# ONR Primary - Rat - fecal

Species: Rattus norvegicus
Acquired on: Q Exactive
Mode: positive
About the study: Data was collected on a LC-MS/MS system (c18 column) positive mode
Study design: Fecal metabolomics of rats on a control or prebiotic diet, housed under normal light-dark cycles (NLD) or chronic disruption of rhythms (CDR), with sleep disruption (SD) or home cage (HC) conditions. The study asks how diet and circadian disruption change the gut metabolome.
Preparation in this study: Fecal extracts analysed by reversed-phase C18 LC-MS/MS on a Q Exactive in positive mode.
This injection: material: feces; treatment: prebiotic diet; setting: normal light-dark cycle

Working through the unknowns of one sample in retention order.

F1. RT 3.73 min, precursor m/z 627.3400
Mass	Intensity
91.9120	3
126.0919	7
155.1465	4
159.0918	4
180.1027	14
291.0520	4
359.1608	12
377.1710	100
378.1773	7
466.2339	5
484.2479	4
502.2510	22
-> Ion formula probably C33H47N4O8+.

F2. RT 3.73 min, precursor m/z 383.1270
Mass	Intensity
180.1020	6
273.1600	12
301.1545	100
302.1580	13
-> Ranked ion formulas (unconfirmed): C17H23N2O6S+ 0.42. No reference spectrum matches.

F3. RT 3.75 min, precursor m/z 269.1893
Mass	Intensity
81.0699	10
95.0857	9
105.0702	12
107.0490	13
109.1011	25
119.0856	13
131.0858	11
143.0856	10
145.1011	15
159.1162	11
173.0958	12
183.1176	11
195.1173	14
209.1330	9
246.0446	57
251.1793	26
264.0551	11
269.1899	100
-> Mass differences fit H2O to 251.1793. Ion formula probably C19H25O+.

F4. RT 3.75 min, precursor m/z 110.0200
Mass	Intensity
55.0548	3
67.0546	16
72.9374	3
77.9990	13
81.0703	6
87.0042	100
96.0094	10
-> Probably not a sample metabolite as such: magnesium adduct ion, MgC2H4N3O+. A better scan would help confirm this.

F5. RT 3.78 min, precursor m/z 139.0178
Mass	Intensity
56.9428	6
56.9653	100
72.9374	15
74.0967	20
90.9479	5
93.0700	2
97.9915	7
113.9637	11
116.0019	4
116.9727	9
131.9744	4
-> Likely inorganic or metal-containing ion.

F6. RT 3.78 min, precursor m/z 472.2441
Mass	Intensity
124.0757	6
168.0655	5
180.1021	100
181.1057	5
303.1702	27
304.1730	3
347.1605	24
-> Ion formula probably C25H34N3O6+. A better scan would help confirm this.

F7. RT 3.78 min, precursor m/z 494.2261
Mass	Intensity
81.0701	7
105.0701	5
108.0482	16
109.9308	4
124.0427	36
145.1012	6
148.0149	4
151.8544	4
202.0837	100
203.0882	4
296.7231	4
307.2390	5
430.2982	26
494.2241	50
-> Ion formula probably C25H33N3NaO6+. This ion alone may not settle the call.

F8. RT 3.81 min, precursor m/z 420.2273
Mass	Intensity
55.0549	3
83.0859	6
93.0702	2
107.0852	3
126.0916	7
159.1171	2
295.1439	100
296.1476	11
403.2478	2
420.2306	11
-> Ion formula probably C25H30N3O3+.

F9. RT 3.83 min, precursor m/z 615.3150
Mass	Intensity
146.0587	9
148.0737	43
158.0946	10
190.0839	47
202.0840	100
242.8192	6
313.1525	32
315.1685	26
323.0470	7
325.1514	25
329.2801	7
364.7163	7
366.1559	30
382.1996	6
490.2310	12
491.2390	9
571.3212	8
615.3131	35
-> Fragments: 490.2310 C26H33N3NaO5+, 315.1685 C16H24N2NaO3+, 313.1525 C16H22N2NaO3+, 202.0840 C10H13NNaO2+, 190.0839 C9H13NNaO2+, 148.0737 C7H11NNaO+. [M+Na]+ of C33H44N4O6; best candidate, uncertain: Urobilinogen, CCC1=C(C)C(Cc2[nH]c(Cc3[nH]c(CC4NC(=O)C(C)=C4CC)c(C)c3CCC(=O)O)c(CCC(=O)O)c2C)NC1=O. Likely class: Tetrapyrroles and derivatives.
Chance of each structure for C33H44N4O6 [M+Na]+: 0.68 Urobilinogen, CCC1=C(C)C(Cc2[nH]c(Cc3[nH]c(CC4NC(=O)C(C)=C4CC)c(C)c3CCC(=O)O)c(CCC(=O)O)c2C)NC1=O; 0.08 CCC1=C(C)C(Cc2[nH]c(Cc3[nH]c(CC4NC(=O)C(CC)=C4C)c(C)c3CCC(=O)O)c(CCC(=O)O)c2C)NC1=O; 0.24 other

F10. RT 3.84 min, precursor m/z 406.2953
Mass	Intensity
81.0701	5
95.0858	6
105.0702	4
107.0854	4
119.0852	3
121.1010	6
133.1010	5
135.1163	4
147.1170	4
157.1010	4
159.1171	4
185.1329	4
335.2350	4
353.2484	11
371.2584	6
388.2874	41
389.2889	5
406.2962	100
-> Mass differences fit H2O + NH3 to 371.2584. The ion is C24H40NO4+.

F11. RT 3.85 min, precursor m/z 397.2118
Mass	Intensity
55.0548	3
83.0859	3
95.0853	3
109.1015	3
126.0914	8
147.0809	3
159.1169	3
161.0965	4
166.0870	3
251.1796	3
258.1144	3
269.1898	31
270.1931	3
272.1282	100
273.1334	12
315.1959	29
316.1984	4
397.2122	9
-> Small ions: 126.0914 C7H12NO+. Ranked ion formulas (unconfirmed): C23H29N2O4+ 0.71. Top candidate: [M+H]+ of C23H28N2O4. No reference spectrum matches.

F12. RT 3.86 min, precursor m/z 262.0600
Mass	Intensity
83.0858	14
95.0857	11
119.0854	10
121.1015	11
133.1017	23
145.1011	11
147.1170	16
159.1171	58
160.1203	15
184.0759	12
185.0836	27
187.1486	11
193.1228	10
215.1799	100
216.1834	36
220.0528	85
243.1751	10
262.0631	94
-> Small ions: 83.0858 C6H11+. No confident formula. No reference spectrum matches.

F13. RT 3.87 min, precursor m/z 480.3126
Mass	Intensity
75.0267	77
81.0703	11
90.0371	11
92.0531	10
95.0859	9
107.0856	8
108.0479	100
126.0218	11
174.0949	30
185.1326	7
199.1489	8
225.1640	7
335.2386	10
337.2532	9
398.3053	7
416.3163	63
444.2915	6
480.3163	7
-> [M+H]+ of C27H45NO4S; best candidate, uncertain: CSCCNC(=O)CCC(C)C1CCC2C3C(=O)CC4CC(O)CCC4(C)C3CC(O)C12C.
Chance of each structure for C27H45NO4S [M+H]+: 0.64 CSCCNC(=O)CCC(C)C1CCC2C3C(=O)CC4CC(O)CCC4(C)C3CC(O)C12C; 0.36 other

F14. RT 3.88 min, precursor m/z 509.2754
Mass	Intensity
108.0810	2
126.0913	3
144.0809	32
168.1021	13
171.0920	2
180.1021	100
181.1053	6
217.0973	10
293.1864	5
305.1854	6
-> Small ions: 144.0809 C10H10N+. Ranked ion formulas (unconfirmed): C28H37N4O5+ 0.27. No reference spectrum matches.

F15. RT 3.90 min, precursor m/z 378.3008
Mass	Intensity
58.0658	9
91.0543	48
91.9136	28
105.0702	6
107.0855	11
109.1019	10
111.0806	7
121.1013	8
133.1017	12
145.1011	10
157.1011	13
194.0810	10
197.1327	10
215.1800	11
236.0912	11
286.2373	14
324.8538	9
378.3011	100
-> Ion formula probably C23H40NO3+.

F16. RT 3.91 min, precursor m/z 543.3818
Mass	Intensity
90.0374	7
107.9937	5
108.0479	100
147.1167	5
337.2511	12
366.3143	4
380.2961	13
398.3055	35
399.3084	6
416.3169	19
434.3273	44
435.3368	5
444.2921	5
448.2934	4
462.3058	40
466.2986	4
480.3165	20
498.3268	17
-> Ion formula probably C29H55N2O5S+.

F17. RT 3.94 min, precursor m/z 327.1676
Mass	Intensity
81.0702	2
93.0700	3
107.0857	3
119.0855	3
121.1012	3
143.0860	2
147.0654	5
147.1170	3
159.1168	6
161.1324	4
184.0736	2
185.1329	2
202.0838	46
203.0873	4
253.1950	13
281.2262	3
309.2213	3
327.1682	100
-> Small ions: 161.1324 C12H17+, 159.1168 C12H15+, 147.0654 C6H11O4+, 107.0857 C8H11+, 93.0700 C7H9+. No confident formula. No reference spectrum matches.

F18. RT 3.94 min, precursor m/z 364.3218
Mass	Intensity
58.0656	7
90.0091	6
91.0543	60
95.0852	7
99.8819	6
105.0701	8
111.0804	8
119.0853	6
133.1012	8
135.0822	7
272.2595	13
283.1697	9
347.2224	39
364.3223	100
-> Main product ions: 272.2595 C16H34NO2+, 91.0543 C7H7+. Tentatively benzoxonium chloride, CCCCCCCCCCCC[N+](CCO)(CCO)Cc1ccccc1 or a related isomer (C23H42NO2, [M]+).
Chance of each structure for C23H42NO2 [M]+: 0.55 benzoxonium chloride, CCCCCCCCCCCC[N+](CCO)(CCO)Cc1ccccc1; 0.45 other

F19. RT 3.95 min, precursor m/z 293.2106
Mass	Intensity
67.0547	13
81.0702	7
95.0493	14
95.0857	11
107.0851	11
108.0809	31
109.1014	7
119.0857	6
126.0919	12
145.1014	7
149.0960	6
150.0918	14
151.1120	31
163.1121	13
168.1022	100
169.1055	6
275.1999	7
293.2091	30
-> Peaks explained: 163.1121 C11H15O+, 151.1120 C10H15O+, 95.0493 C6H7O+, 67.0547 C5H7+. The ion is C18H29O3+. Some main peaks are unassigned, so the spectrum may be mixed.

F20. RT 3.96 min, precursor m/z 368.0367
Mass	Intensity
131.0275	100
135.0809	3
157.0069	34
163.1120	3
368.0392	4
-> [M+H]+ of C14H13N3O5S2, probably 5'-hydroxymethyl-5'-desmethylmeloxicam, CN1C(C(=O)Nc2ncc(CO)s2)=C(O)c2ccccc2S1(=O)=O. Likely class: Benzothiazines.
Chance of each structure for C14H13N3O5S2 [M+H]+: 0.70 5'-hydroxymethyl-5'-desmethylmeloxicam, CN1C(C(=O)Nc2ncc(CO)s2)=C(O)c2ccccc2S1(=O)=O; 0.04 Cc1cnc(N(O)C(=O)C2=C(O)c3ccccc3S(=O)(=O)N2C)s1; 0.26 other

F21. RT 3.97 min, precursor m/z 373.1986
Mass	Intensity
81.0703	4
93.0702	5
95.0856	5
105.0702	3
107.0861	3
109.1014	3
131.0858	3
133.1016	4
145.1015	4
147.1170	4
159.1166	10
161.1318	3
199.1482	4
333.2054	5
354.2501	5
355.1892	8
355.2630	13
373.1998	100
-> Mass differences fit H2O to 355.1892. C20H30NaO5+; most likely C20H30O5 as [M+Na]+. No structure assigned.

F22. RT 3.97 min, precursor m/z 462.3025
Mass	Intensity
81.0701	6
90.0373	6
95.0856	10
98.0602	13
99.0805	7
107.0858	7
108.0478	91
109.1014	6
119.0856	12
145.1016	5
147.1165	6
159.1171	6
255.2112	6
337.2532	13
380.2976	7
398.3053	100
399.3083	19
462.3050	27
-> Small ions: 119.0856 C9H11+, 107.0858 C8H11+, 99.0805 C6H11O+, 98.0602 C5H8NO+, 95.0856 C7H11+. Ranked ion formulas (unconfirmed): C27H44NO3S+ 0.76. Top candidate: [M+H]+ of C27H43NO3S. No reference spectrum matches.

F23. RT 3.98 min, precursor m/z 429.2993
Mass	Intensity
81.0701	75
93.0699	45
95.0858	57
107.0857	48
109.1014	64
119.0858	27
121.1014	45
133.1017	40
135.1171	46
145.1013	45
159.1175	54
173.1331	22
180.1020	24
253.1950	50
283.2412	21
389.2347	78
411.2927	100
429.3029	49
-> Mass differences fit C6H10O4 to 283.2412. The ion is C27H41O4+.

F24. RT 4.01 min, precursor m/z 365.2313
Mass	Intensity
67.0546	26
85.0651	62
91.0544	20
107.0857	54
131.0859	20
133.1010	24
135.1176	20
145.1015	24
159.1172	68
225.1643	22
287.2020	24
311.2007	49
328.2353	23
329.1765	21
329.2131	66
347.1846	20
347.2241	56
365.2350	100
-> Mass differences fit 3 H2O to 311.2007. C21H33O5+; most likely C21H32O5 as [M+H]+. No structure assigned.
Chance of each structure for C21H32O5 [M+H]+: 0.48 Tetrahydrocortisone, CC12CCC(O)CC1CCC1C2C(=O)CC2(C)C1CCC2(O)C(=O)CO; 0.12 CC(=O)C1CCC2C3CC(=O)C4(O)CC(O)C(O)CC4(C)C3CCC12C; 0.07 Tenacigenin B, CC(=O)C1CCC23OC24CCC2CC(O)CCC2(C)C4C(O)C(O)C13C; 0.06 3a,11b,21-Trihydroxy-20-oxo-5b-pregnan-18-al, CC12CCC(O)CC1CCC1C2C(O)CC2(C=O)C(C(=O)CO)CCC12; 0.05 CC(=O)C1CCC2C3CCC4CC(O)(O)C(O)CC4(C)C3C(=O)CC12C; 0.22 other

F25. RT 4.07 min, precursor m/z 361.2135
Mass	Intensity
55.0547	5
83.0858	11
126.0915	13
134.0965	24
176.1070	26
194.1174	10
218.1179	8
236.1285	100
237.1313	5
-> Ion formula probably C23H30NaO2+. This ion alone may not settle the call. Some main peaks are unassigned, so the spectrum may be mixed.
